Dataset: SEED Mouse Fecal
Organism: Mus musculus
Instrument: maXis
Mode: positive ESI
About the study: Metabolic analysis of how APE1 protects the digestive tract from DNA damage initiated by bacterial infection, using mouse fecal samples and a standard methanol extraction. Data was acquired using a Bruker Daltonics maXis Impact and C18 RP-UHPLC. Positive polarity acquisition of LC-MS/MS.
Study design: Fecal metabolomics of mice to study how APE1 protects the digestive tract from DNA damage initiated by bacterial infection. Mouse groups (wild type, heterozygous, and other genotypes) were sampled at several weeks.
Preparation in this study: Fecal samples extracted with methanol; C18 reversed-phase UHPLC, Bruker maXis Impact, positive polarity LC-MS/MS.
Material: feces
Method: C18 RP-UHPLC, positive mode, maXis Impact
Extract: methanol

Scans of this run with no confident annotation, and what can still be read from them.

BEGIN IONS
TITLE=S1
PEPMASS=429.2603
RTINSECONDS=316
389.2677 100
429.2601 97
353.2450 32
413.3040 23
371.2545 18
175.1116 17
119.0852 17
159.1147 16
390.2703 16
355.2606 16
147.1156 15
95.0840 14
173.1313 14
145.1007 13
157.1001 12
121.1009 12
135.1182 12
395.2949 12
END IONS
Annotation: Ion formula probably C24H38NaO5+. This scan alone may not settle the call.
Peak assignments: 119.0852 C9H11+ | 121.1009 C9H13+ | 145.1007 C11H13+ | 147.1156 C11H15+ | 157.1001 C12H13+ | 173.1313 C13H17+ | 175.1116 C12H15O+ | 429.2601 precursor

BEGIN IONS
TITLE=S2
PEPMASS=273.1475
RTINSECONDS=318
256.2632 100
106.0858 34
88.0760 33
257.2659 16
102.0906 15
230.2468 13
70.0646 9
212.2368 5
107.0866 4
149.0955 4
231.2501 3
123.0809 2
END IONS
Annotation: Ion formula probably C17H21O3+. This scan alone may not settle the call. Much of the strong signal is not assigned to this ion.

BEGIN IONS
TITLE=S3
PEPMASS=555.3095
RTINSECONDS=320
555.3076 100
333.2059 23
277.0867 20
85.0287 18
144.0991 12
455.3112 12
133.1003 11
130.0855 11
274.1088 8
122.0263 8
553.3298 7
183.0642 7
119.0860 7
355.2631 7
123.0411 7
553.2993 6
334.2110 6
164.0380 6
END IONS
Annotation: Fragments with one fitting formula: 119.0860 C9H11+, 85.0287 C4H5O2+. Formula: undetermined. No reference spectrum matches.

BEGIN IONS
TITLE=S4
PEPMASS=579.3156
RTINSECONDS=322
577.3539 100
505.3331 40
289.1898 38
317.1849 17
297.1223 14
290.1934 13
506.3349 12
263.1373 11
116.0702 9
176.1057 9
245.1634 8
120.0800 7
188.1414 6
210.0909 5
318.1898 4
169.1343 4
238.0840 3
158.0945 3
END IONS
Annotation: Ion formula probably C32H43N4O6+.

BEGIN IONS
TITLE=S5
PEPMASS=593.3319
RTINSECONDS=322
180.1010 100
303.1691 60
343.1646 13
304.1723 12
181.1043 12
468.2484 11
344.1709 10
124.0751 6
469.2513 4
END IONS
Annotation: [M+H]+ of C33H44N4O6; best candidate, uncertain: Urobilinogen, CCC1=C(C)C(Cc2[nH]c(Cc3[nH]c(CC4NC(=O)C(C)=C4CC)c(C)c3CCC(=O)O)c(CCC(=O)O)c2C)NC1=O. Class: Tetrapyrroles and derivatives.
Peak assignments: 124.0751 C7H10NO+ | 180.1010 C10H14NO2+ | 303.1691 C17H23N2O3+ | 343.1646 C19H23N2O4+
Ranked candidates for C33H44N4O6 [M+H]+: Urobilinogen, CCC1=C(C)C(Cc2[nH]c(Cc3[nH]c(CC4NC(=O)C(C)=C4CC)c(C)c3CCC(=O)O)c(CCC(=O)O)c2C)NC1=O, p=0.65 | CCC1=C(C)C(Cc2[nH]c(Cc3[nH]c(CC4NC(=O)C(CC)=C4C)c(C)c3CCC(=O)O)c(CCC(=O)O)c2C)NC1=O, p=0.06 | other, p=0.29

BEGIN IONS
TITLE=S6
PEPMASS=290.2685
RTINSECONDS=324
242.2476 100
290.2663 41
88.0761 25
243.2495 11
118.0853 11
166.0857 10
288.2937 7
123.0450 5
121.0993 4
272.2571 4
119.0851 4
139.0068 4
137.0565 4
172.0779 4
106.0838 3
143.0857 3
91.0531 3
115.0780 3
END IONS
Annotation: Ion formula probably C16H36NO3+.
Peak assignments: 88.0761 C4H10NO+ | 118.0853 C5H12NO2+ | 119.0851 C9H11+ | 121.0993 C9H13+ | 242.2476 C15H32NO+ (CH4O2 lost) | 272.2571 C16H34NO2+ (H2O lost) | 290.2663 precursor
Ranked candidates for C16H36NO3 [M]+: dodecyl-hydroxy-bis(2-hydroxyethyl)azanium, CCCCCCCCCCCC[N+](O)(CCO)CCO, p=0.43 | other, p=0.57

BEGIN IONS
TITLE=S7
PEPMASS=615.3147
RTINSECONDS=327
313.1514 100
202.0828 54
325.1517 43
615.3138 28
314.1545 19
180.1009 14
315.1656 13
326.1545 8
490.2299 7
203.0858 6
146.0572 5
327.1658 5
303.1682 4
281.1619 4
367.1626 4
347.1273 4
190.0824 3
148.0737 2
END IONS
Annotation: Likely Urobilinogen, CCC1=C(C)C(Cc2[nH]c(Cc3[nH]c(CC4NC(=O)C(C)=C4CC)c(C)c3CCC(=O)O)c(CCC(=O)O)c2C)NC1=O (C33H44N4O6, [M+Na]+).
Peak assignments: 146.0572 C7H9NNaO+ | 180.1009 C10H14NO2+ | 615.3138 precursor
Ranked candidates for C33H44N4O6 [M+Na]+: Urobilinogen, CCC1=C(C)C(Cc2[nH]c(Cc3[nH]c(CC4NC(=O)C(C)=C4CC)c(C)c3CCC(=O)O)c(CCC(=O)O)c2C)NC1=O, p=0.71 | CCC1=C(C)C(Cc2[nH]c(Cc3[nH]c(CC4NC(=O)C(CC)=C4C)c(C)c3CCC(=O)O)c(CCC(=O)O)c2C)NC1=O, p=0.08 | other, p=0.21

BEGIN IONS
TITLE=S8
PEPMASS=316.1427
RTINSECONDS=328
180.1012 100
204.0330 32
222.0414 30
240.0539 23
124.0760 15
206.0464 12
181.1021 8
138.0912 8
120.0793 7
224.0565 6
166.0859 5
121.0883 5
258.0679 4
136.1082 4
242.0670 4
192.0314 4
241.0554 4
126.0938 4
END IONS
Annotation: Likely calcium adduct ion: CaC13H26NO5+.

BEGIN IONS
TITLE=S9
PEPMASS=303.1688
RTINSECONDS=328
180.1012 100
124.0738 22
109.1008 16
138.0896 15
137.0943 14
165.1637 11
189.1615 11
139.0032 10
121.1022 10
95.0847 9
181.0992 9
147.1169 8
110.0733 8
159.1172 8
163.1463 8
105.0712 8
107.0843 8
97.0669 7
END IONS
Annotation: Ion formula probably C17H23N2O3+. This scan alone may not settle the call.
Peak assignments: 95.0847 C7H11+ | 107.0843 C8H11+ | 109.1008 C8H13+ | 124.0738 C7H10NO+ | 137.0943 C9H13O+ | 138.0896 C8H12NO+ | 147.1169 C11H15+ | 159.1172 C12H15+ | 163.1463 C12H19+ | 180.1012 C10H14NO2+ | 181.0992 C14H13+ | 189.1615 C14H21+

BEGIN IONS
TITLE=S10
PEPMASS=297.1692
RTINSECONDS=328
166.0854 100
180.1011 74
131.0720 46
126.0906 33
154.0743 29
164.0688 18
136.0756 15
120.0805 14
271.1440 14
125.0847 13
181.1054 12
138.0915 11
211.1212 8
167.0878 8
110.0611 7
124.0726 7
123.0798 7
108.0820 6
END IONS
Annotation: Fragments with one fitting formula: 120.0805 C8H10N+, 110.0611 C6H8NO+. Candidate ion formulas, none certain: C17H21N4O+ (score 0.35, explains 69%). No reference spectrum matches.

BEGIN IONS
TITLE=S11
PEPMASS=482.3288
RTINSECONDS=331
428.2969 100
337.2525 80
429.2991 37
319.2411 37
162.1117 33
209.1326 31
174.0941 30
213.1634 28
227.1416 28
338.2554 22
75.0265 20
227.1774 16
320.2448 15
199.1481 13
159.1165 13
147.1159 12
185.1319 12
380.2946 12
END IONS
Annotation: [M+H]+ of C27H47NO4S; best candidate, uncertain: CSCCNC(=O)CCC(C)C1CCC2C3C(O)CC4CC(O)CCC4(C)C3CC(O)C12C.
Peak assignments: 75.0265 C3H7S+ | 147.1159 C11H15+ | 159.1165 C12H15+ | 162.1117 C7H16NO3+ | 174.0941 C8H16NOS+ | 185.1319 C14H17+ | 199.1481 C15H19+ | 209.1326 C16H17+ | 213.1634 C16H21+ | 227.1416 C16H19O+ | 227.1774 C17H23+ | 428.2969 C27H42NOS+ (3 H2O lost)
Ranked candidates for C27H47NO4S [M+H]+: CSCCNC(=O)CCC(C)C1CCC2C3C(O)CC4CC(O)CCC4(C)C3CC(O)C12C, p=0.52 | CSCCNC(=O)CCC(C)C1CCC2C3C(O)C(O)C4CC(O)CCC4(C)C3CCC12C, p=0.09 | other, p=0.39

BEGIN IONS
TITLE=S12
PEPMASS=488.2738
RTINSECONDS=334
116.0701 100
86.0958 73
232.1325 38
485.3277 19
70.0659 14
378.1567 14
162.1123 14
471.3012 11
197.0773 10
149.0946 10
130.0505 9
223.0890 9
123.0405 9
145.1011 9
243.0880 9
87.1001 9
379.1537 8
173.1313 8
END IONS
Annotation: C26H38N3O6+; most likely C26H37N3O6 as [M+H]+. No structure assigned. Class: Carboxylic acids and derivatives.
Peak assignments: 70.0659 C4H8N+ | 86.0958 C5H12N+ | 116.0701 C5H10NO2+ | 123.0405 C2H7N2O4+ | 130.0505 C5H8NO3+ | 145.1011 C11H13+ | 149.0946 C10H13O+ | 162.1123 C7H16NO3+ | 173.1313 C13H17+ | 197.0773 C5H13N2O6+ | 232.1325 C14H18NO2+

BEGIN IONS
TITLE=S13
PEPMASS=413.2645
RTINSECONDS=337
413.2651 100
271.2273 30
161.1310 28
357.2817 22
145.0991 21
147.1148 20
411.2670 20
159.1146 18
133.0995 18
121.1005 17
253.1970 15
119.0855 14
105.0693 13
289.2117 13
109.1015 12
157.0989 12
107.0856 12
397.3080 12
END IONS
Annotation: Ion formula probably C24H38NaO4+. This scan alone may not settle the call.
Peak assignments: 105.0693 C8H9+ | 107.0856 C8H11+ | 109.1015 C8H13+ | 119.0855 C9H11+ | 121.1005 C9H13+ | 161.1310 C12H17+ | 271.2273 C16H31O3+ | 289.2117 C17H30NaO2+ | 413.2651 precursor
Ranked candidates for C24H38O4 [M+Na]+: Apocholic acid, CC(CCC(=O)O)C1CCC2=C3CCC4CC(O)CCC4(C)C3CC(O)C21C, p=0.09 | 3beta,6beta-Dihydroxychol-4-en-24-oic Acid, CC(CCC(=O)O)C1CCC2C3CC(O)C4=CC(O)CCC4(C)C3CCC12C, p=0.04 | other, p=0.87

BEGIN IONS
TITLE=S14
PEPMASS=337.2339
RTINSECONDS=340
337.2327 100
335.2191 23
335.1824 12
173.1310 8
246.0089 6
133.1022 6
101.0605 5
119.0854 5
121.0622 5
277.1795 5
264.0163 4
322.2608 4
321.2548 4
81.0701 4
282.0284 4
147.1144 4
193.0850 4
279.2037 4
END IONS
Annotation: Ion formula probably C20H33O4+. This scan alone may not settle the call.

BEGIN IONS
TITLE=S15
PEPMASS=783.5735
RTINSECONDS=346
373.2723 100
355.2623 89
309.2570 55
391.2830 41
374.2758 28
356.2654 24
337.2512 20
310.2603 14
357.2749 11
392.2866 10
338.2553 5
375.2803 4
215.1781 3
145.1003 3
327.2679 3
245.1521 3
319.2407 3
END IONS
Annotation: Ion formula probably C48H79O8+. The call may need more than this one scan.
Peak assignments: 309.2570 C23H33+ | 337.2512 C24H33O+ | 355.2623 C24H35O2+ | 357.2749 C24H37O2+ | 373.2723 C24H37O3+ | 391.2830 C24H39O4+
Ranked candidates for C48H78O8 [M+H]+: CC(CCC(=O)O)C1CCC2C3C(O)CC4CC(OC(=O)CCC(C)C5CCC6C7C(O)CC8CC(O)CCC8(C)C7CC(O)C56C)CCC4(C)C3CCC12C, p=0.20 | CC(CCC(=O)OC1CCC2(C)C(C1)CC(O)C1C2CC(O)C2(C)C(C(C)CCC(=O)O)CCC12)C1CCC2C3CCC4CC(O)CCC4(C)C3CC(O)C12C, p=0.05 | CC(CCC(=O)OC1CCC2(C)C(C1)CC(O)C1C2CC(O)C2(C)C(C(C)CCC(=O)O)CCC12)C1CCC2C3C(O)CC4CC(O)CCC4(C)C3CCC12C, p=0.04 | other, p=0.71
